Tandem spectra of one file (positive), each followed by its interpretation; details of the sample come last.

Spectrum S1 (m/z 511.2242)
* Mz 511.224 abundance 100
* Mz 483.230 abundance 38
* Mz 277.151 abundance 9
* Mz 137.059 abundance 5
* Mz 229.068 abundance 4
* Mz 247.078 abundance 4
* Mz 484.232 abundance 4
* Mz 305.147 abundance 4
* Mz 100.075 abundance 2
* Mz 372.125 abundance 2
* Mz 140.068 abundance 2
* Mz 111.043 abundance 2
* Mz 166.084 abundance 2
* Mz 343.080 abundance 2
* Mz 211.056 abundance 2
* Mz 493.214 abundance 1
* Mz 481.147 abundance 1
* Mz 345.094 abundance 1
Precursor loses CO to 483.230. Low-mass fragments fit 100.075 C5H10NO+. Formula: undetermined. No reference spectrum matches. It comes off at 237 s.

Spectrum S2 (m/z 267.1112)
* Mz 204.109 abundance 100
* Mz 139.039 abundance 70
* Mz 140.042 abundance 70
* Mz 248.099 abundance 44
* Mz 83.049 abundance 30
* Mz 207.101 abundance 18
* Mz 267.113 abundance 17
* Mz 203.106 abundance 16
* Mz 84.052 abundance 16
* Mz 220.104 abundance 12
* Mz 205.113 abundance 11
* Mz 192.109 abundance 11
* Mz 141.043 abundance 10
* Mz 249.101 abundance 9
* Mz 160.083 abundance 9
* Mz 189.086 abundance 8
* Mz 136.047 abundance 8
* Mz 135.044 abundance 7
Low-mass fragments fit 83.049 C5H7O+. Formula: undetermined. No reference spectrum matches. It comes off at 259 s.

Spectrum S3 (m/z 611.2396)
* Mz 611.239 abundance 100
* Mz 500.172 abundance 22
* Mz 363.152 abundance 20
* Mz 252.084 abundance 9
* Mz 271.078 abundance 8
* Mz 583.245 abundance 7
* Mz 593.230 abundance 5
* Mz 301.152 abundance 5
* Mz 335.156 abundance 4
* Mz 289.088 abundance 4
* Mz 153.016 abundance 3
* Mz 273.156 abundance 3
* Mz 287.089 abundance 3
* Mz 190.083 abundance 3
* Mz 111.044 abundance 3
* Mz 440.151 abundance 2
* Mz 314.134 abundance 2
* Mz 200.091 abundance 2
Precursor loses H2O to 593.230, CO to 583.245. Low-mass fragments fit 111.044 C6H7O2+. Formula: undetermined. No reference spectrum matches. It comes off at 255 s.

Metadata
Source: Alternaria
Instrument: Q Exactive
Sample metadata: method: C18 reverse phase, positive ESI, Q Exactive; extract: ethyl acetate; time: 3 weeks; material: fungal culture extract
Title: Chemical and Genetic Fungal Diversity
Tags: LCMS, ALTERNARIA
Repository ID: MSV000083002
